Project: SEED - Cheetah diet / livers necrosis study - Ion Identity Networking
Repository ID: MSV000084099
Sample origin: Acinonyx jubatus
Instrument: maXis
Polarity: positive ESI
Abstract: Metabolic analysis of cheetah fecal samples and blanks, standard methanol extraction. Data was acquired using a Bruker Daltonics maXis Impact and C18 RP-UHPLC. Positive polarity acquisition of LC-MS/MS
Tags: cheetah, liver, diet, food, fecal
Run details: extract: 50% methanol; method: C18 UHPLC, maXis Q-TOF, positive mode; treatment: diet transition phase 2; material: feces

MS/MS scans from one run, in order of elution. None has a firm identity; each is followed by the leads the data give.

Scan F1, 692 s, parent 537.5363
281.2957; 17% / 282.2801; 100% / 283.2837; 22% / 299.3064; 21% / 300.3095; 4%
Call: Tentatively N-[2-(hexadecanoylamino)ethyl]hexadecanamide, CCCCCCCCCCCCCCCC(=O)NCCNC(=O)CCCCCCCCCCCCCCC or a related isomer (C34H68N2O2, [M+H]+). Class: Fatty Acyls.
Peak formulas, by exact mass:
  281.2957 C18H37N2+
  282.2801 C18H36NO+
  299.3064 C18H39N2O+
Chance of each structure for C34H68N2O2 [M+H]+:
  N-[2-(hexadecanoylamino)ethyl]hexadecanamide, CCCCCCCCCCCCCCCC(=O)NCCNC(=O)CCCCCCCCCCCCCCC, p=68%
  none of these, p=32%

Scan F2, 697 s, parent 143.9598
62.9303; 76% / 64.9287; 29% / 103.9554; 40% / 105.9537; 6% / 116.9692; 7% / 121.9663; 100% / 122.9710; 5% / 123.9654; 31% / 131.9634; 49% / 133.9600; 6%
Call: Reads as inorganic or metal-containing ion.

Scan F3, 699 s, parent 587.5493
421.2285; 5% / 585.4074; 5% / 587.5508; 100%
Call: Reads as inorganic or metal-containing ion. This scan alone may not settle the call.

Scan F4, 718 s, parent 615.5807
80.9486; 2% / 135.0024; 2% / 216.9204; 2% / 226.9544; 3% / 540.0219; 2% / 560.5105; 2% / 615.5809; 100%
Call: The ion is C38H76N2NaO2+. Another ion of the same compound would help confirm this.

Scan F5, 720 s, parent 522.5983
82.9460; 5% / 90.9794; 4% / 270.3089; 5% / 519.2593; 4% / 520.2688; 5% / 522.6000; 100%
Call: Ion formula probably C36H76N+.

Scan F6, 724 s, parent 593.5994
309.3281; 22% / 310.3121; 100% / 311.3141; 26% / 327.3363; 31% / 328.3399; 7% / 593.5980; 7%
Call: Likely CCCCCCCCCCCCCCCCCC(=O)NCCNC(=O)CCCCCCCCCCCCCCCCC or a close isomer (C38H76N2O2, [M+H]+). Class: Fatty Acyls.
Peak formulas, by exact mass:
  309.3281 C20H41N2+
  310.3121 C20H40NO+
  593.5980 precursor
Chance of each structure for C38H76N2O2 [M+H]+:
  CCCCCCCCCCCCCCCCCC(=O)NCCNC(=O)CCCCCCCCCCCCCCCCC, p=75%
  none of these, p=25%

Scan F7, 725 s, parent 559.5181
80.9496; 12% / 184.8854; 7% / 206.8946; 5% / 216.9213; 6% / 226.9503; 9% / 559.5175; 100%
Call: Reads as inorganic or metal-containing ion.

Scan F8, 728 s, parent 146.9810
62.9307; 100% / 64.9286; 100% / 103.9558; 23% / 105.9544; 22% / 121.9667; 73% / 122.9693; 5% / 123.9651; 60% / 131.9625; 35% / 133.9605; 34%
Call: Reads as inorganic or metal-containing ion.
